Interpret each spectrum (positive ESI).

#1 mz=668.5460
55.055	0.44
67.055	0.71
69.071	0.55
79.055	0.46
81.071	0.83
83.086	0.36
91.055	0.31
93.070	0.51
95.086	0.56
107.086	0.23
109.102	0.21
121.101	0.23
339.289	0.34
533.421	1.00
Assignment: Best ion formula, uncertain: C39H74NO7+. Collision energy 27.5.
Annotated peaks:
  121.101 C9H13+
  109.102 C8H13+
  107.086 C8H11+
  95.086 C7H11+
  93.070 C7H9+
  91.055 C7H7+
  83.086 C6H11+
  81.071 C6H9+
  79.055 C6H7+
  69.071 C5H9+
  67.055 C5H7+
  55.055 C4H7+

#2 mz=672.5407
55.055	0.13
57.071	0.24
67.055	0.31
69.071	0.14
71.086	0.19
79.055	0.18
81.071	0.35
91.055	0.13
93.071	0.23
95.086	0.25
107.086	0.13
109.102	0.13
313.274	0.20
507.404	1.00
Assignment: C38H74NO8+; most likely C38H70O8 as [M+NH4]+. No structure assigned. Collision energy 27.5.
Annotated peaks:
  313.274 C19H37O3+
  109.102 C8H13+
  107.086 C8H11+
  95.086 C7H11+
  93.071 C7H9+
  91.055 C7H7+
  81.071 C6H9+
  79.055 C6H7+
  71.086 C5H11+
  69.071 C5H9+
  67.055 C5H7+
  57.071 C4H9+
  55.055 C4H7+

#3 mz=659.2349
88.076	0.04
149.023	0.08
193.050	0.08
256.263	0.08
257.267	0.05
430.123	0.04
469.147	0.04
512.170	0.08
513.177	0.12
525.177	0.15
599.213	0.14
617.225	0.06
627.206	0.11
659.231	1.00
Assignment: Losses from the precursor: C2H2O to 617.225, C6H10O4 to 513.177. By mass alone: 88.076 C4H10NO+. Collision energy 27.5.

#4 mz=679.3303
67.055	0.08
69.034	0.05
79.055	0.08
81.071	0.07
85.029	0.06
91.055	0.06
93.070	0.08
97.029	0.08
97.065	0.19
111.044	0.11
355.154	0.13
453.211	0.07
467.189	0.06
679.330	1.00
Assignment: Best ion formula, uncertain: C33H52NaO13+. Collision energy 27.5.
Annotated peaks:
  679.330 precursor
  467.189 C21H32NaO10+
  453.211 C21H34NaO9+
  355.154 C21H23O5+
  111.044 C6H7O2+
  97.065 C6H9O+
  97.029 C5H5O2+
  93.070 C7H9+
  91.055 C7H7+
  85.029 C4H5O2+
  81.071 C6H9+
  79.055 C6H7+
  69.034 C4H5O+
  67.055 C5H7+

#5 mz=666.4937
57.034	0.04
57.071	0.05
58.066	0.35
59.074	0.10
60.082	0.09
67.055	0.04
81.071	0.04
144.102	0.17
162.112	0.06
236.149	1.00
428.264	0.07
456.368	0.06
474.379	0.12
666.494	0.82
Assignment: Best ion formula, uncertain: C38H68NO8+. Collision energy 27.5.
Annotated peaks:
  666.494 precursor
  474.379 C26H52NO6+ (C12H16O2 lost)
  428.264 C22H38NO7+
  236.149 C10H22NO5+
  162.112 C7H16NO3+
  144.102 C7H14NO2+
  81.071 C6H9+
  67.055 C5H7+
  60.082 C3H10N+
  58.066 C3H8N+
  57.071 C4H9+
  57.034 C3H5O+

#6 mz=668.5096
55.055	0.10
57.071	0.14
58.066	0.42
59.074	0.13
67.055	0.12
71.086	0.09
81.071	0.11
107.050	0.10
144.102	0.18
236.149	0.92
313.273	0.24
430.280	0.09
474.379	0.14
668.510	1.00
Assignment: Best ion formula, uncertain: C38H70NO8+. Collision energy 27.5.
Annotated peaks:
  668.510 precursor
  474.379 C26H52NO6+ (C12H18O2 lost)
  430.280 C22H40NO7+
  236.149 C10H22NO5+
  107.050 C7H7O+
  81.071 C6H9+
  71.086 C5H11+
  67.055 C5H7+
  57.071 C4H9+
  55.055 C4H7+

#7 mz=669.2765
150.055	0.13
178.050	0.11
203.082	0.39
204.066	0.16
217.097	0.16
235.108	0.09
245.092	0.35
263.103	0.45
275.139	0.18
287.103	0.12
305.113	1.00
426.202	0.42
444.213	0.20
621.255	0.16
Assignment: Ranked ion formulas (unconfirmed): C33H41N4O11+ 0.08. Collision energy 27.5.

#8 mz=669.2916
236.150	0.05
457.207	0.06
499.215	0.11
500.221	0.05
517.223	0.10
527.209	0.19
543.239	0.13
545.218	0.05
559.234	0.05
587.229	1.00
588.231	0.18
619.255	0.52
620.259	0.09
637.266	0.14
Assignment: Best ion formula, uncertain: C37H41N4O8+. Collision energy 27.5.
Annotated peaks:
  637.266 C36H37N4O7+ (CH4O lost)
  619.255 C36H35N4O6+ (CH6O2 lost)
  545.218 C32H33O8+ (C5H8N4 lost)
  527.209 C32H31O7+ (C5H10N4O lost)
  499.215 C34H29NO3+•
  236.150 C10H22NO5+

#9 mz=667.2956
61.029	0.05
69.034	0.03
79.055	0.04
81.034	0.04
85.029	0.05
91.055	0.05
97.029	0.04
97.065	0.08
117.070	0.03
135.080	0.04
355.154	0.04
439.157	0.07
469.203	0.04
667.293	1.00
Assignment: By mass alone: 135.080 C9H11O+, 117.070 C9H9+, 97.065 C6H9O+, 97.029 C5H5O2+, 91.055 C7H7+, 85.029 C4H5O2+, 81.034 C5H5O+, 79.055 C6H7+. Collision energy 27.5.

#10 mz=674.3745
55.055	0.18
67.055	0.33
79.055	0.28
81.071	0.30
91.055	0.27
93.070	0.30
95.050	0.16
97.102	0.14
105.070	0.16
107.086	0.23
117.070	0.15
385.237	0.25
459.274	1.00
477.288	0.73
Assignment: Best ion formula, uncertain: C33H56NO13+. Collision energy 27.5.
Annotated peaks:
  477.288 C30H39NO4+•
  117.070 C9H9+
  107.086 C8H11+
  105.070 C8H9+
  97.102 C7H13+
  95.050 C6H7O+
  93.070 C7H9+
  91.055 C7H7+
  81.071 C6H9+
  79.055 C6H7+
  67.055 C5H7+
  55.055 C4H7+

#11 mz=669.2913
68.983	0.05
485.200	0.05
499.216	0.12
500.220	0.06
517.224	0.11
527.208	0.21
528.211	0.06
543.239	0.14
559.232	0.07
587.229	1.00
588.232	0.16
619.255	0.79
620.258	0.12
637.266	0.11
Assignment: Best ion formula, uncertain: C37H41N4O8+. Collision energy 27.5.
Annotated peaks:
  637.266 C36H37N4O7+ (CH4O lost)
  619.255 C36H35N4O6+ (CH6O2 lost)
  527.208 C32H31O7+ (C5H10N4O lost)
  500.220 C29H30N3O5+ (C8H11NO3 lost)
  499.216 C34H29NO3+•

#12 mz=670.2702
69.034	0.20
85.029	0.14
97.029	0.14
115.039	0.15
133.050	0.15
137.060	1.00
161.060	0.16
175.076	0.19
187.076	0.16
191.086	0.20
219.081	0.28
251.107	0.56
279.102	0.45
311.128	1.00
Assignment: Tentatively COc1cc(C2Oc3c(OC)cc(C=CCO)cc3C2CO)ccc1OC1OC(CO)C(O)C(O)C1OC1OCC(O)(CO)C1O or a related isomer (C31H40O15, [M+NH4]+). Likely class: 2-arylbenzofuran flavonoids. Collision energy 27.5.
Annotated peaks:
  311.128 C19H19O4+
  279.102 C18H15O3+
  251.107 C17H15O2+
  219.081 C16H11O+
  191.086 C15H11+
  187.076 C12H11O2+
  175.076 C11H11O2+
  161.060 C10H9O2+
  137.060 C8H9O2+
  133.050 C5H9O4+
  115.039 C5H7O3+
  97.029 C5H5O2+
  85.029 C4H5O2+
  69.034 C4H5O+
Ranked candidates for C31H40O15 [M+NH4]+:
  COc1cc(C2Oc3c(OC)cc(C=CCO)cc3C2CO)ccc1OC1OC(CO)C(O)C(O)C1OC1OCC(O)(CO)C1O: 0.34
  COc1cc(C2OCC3C(c4ccc(OC5OCC(O)(CO)C5O)c(OC)c4)OCC23)ccc1OC1OC(CO)C(O)C(O)C1O: 0.05
  none of these: 0.61

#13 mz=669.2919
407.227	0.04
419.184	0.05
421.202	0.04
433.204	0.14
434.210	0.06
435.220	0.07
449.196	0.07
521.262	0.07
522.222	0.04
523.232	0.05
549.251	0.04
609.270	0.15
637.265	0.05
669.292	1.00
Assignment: Best ion formula, uncertain: C37H41N4O8+. Collision energy 27.5.
Annotated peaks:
  669.292 precursor
  637.265 C36H37N4O7+ (CH4O lost)
  523.232 C28H33N3O7+•
  449.196 C27H29O6+
  435.220 C28H27N4O+
  433.204 C28H25N4O+
  419.184 C21H27N2O7+

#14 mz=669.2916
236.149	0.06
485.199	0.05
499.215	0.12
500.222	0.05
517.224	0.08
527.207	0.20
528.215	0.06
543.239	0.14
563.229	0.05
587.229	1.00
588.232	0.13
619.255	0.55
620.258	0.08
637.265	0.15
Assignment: Best ion formula, uncertain: C37H41N4O8+. Collision energy 27.5.
Annotated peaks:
  637.265 C36H37N4O7+ (CH4O lost)
  619.255 C36H35N4O6+ (CH6O2 lost)
  528.215 C30H30N3O6+ (C7H11NO2 lost)
  527.207 C32H31O7+ (C5H10N4O lost)
  499.215 C31H31O6+ (C6H10N4O2 lost)
  236.149 C10H22NO5+

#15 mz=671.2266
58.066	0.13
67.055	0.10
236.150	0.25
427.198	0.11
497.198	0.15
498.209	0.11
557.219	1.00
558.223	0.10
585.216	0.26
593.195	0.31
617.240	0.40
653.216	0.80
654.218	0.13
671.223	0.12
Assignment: Losses from the precursor: H2O to 653.216. By mass alone: 67.055 C5H7+. Collision energy 27.5.

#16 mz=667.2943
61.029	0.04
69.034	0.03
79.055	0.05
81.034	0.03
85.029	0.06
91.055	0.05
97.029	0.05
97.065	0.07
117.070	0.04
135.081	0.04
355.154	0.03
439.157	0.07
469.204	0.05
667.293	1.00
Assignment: Ranked ion formulas (unconfirmed): C31H48NaO14+ 0.14. By mass alone: 135.081 C9H11O+, 117.070 C9H9+, 97.065 C6H9O+, 97.029 C5H5O2+, 91.055 C7H7+, 85.029 C4H5O2+, 79.055 C6H7+. Collision energy 27.5.

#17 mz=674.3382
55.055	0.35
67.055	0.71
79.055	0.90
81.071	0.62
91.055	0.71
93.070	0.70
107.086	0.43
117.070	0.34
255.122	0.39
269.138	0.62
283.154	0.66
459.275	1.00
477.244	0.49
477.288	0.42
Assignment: Ranked ion formulas (unconfirmed): C32H52NO14+ 0.57. The first would be C32H48O14 as [M+NH4]+. If C32H52NO14+: peaks explained: 459.275 C27H39O6+, 283.154 C15H23O5+, 269.138 C14H21O5+, 117.070 C9H9+, 107.086 C8H11+, 93.070 C7H9+, 91.055 C7H7+, 81.071 C6H9+, 79.055 C6H7+, 67.055 C5H7+, 55.055 C4H7+. Collision energy 27.5.

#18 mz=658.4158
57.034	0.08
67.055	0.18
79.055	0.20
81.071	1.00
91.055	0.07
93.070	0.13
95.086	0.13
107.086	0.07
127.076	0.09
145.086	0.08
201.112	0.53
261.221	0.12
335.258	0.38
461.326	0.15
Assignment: C34H60NO11+; most likely C34H56O11 as [M+NH4]+. No structure assigned. Collision energy 27.5.
Annotated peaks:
  461.326 C28H45O5+ (C6H15NO6 lost)
  335.258 C21H35O3+
  261.221 C18H29O+
  201.112 C10H17O4+
  145.086 C7H13O3+
  127.076 C7H11O2+
  107.086 C8H11+
  95.086 C7H11+
  93.070 C7H9+
  91.055 C7H7+
  81.071 C6H9+
  79.055 C6H7+
  67.055 C5H7+
  57.034 C3H5O+

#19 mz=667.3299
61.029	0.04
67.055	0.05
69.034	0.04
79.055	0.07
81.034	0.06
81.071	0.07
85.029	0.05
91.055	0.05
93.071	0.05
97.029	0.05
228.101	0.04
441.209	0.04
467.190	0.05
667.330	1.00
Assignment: Best ion formula, uncertain: C32H52NaO13+. Collision energy 27.5.
Annotated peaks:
  667.330 precursor
  467.190 C21H32NaO10+
  441.209 C20H34NaO9+
  97.029 C5H5O2+
  93.071 C7H9+
  91.055 C7H7+
  85.029 C4H5O2+
  81.071 C6H9+
  81.034 C5H5O+
  79.055 C6H7+
  69.034 C4H5O+
  67.055 C5H7+
  61.029 C2H5O2+

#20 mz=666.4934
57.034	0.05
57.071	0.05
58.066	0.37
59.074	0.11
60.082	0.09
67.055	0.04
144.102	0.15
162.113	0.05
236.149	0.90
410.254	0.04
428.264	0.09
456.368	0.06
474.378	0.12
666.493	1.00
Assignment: Best ion formula, uncertain: C38H68NO8+. Collision energy 27.5.
Annotated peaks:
  666.493 precursor
  456.368 C26H50NO5+
  428.264 C22H38NO7+
  410.254 C22H36NO6+
  236.149 C10H22NO5+
  162.113 C7H16NO3+
  144.102 C7H14NO2+
  67.055 C5H7+
  60.082 C3H10N+
  58.066 C3H8N+
  57.071 C4H9+
  57.034 C3H5O+

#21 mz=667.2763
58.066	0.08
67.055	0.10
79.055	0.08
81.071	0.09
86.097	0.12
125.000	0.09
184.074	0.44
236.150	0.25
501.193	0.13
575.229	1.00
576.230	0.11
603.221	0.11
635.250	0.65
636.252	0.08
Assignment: By mass alone: 86.097 C5H12N+. Collision energy 27.5.

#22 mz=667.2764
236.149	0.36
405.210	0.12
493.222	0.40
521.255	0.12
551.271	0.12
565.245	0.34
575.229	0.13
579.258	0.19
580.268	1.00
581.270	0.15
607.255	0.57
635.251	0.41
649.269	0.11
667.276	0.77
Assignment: C37H39N4O8+; most likely C37H38N4O8 as [M+H]+. No structure assigned. Likely class: Tetrapyrroles and derivatives. Collision energy 27.5.
Annotated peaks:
  667.276 precursor
  649.269 C37H37N4O7+ (H2O lost)
  635.251 C36H35N4O7+ (CH4O lost)
  607.255 C35H35N4O6+ (C2H4O2 lost)
  575.229 C34H31N4O5+ (C3H8O3 lost)
  565.245 C33H33N4O5+ (C4H6O3 lost)
  405.210 C29H27NO+•
  236.149 C10H22NO5+

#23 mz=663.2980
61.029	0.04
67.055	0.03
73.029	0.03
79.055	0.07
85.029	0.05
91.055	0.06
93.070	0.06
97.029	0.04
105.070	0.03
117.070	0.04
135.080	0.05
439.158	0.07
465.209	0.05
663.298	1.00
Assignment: Ranked ion formulas (unconfirmed): C32H48NaO13+ 0.17. By mass alone: 135.080 C9H11O+, 117.070 C9H9+, 105.070 C8H9+, 97.029 C5H5O2+, 93.070 C7H9+, 91.055 C7H7+, 85.029 C4H5O2+, 79.055 C6H7+. Collision energy 27.5.

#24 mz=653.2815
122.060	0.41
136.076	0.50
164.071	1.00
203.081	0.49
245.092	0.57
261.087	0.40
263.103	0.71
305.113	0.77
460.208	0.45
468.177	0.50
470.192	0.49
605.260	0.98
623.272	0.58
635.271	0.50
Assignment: Best ion formula, uncertain: C33H41N4O10+. Collision energy 27.5.
Annotated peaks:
  623.272 C32H39N4O9+ (CH2O lost)
  605.260 C32H37N4O8+ (CH4O2 lost)
  470.192 C24H28N3O7+ (C9H13NO3 lost)
  468.177 C24H26N3O7+ (C9H15NO3 lost)
  460.208 C23H30N3O7+ (C10H11NO3 lost)
  305.113 C15H17N2O5+
  263.103 C13H15N2O4+
  261.087 C13H13N2O4+
  245.092 C13H13N2O3+
  203.081 C11H11N2O2+
  164.071 C9H10NO2+
  136.076 C8H10NO+
  122.060 C7H8NO+

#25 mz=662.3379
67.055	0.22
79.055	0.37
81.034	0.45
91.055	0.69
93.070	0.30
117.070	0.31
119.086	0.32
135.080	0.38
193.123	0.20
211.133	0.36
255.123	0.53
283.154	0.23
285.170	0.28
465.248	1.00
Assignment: C31H52NO14+; most likely C31H48O14 as [M+NH4]+. No structure assigned. Collision energy 27.5.
Annotated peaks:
  465.248 C25H37O8+ (C6H15NO6 lost)
  285.170 C15H25O5+
  283.154 C15H23O5+
  255.123 C13H19O5+
  211.133 C12H19O3+
  193.123 C12H17O2+
  135.080 C9H11O+
  119.086 C9H11+
  117.070 C9H9+
  93.070 C7H9+
  91.055 C7H7+
  81.034 C5H5O+
  79.055 C6H7+
  67.055 C5H7+

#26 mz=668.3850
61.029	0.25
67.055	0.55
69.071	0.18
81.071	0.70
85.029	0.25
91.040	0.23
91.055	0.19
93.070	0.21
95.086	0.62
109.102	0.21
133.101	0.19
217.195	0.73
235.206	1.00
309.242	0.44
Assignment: Best ion formula, uncertain: C31H58NO14+. Collision energy 27.5.
Annotated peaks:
  309.242 C19H33O3+
  235.206 C16H27O+
  217.195 C16H25+
  133.101 C10H13+
  109.102 C8H13+
  95.086 C7H11+
  93.070 C7H9+
  91.055 C7H7+
  91.040 C3H7O3+
  85.029 C4H5O2+
  81.071 C6H9+
  69.071 C5H9+
  67.055 C5H7+
  61.029 C2H5O2+

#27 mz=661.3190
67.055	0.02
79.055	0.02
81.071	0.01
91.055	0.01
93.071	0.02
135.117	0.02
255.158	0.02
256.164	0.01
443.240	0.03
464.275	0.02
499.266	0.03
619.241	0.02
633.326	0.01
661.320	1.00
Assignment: Losses from the precursor: CO to 633.326, C6H10O5 to 499.266. By mass alone: 135.117 C10H15+, 93.071 C7H9+, 91.055 C7H7+, 79.055 C6H7+, 67.055 C5H7+. Collision energy 27.5.

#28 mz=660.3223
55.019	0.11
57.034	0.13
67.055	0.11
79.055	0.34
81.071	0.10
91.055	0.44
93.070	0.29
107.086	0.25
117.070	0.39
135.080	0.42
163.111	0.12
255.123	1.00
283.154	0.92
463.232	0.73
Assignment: C31H50NO14+; most likely C31H46O14 as [M+NH4]+. No structure assigned. Collision energy 27.5.
Annotated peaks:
  463.232 C25H35O8+ (C6H15NO6 lost)
  283.154 C15H23O5+
  255.123 C13H19O5+
  163.111 C11H15O+
  135.080 C9H11O+
  117.070 C9H9+
  107.086 C8H11+
  93.070 C7H9+
  91.055 C7H7+
  81.071 C6H9+
  79.055 C6H7+
  67.055 C5H7+
  57.034 C3H5O+
  55.019 C3H3O+

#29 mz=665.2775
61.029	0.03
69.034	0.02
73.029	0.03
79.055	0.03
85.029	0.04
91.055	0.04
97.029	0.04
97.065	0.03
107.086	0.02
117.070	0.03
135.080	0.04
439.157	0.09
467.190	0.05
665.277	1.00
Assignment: Best ion formula, uncertain: C31H46NaO14+. Collision energy 27.5.
Annotated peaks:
  665.277 precursor
  467.190 C21H32NaO10+ (C10H14O4 lost)
  439.157 C19H28NaO10+
  135.080 C9H11O+
  117.070 C9H9+
  107.086 C8H11+
  97.065 C6H9O+
  97.029 C5H5O2+
  91.055 C7H7+
  85.029 C4H5O2+
  79.055 C6H7+
  73.029 C3H5O2+
  69.034 C4H5O+
  61.029 C2H5O2+

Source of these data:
Study organism: Lygodium japonicum
Acquired on: Q Exactive
Data set: Reference metabolome of Lygodium japonicum, several tissues, redundant spectra removed
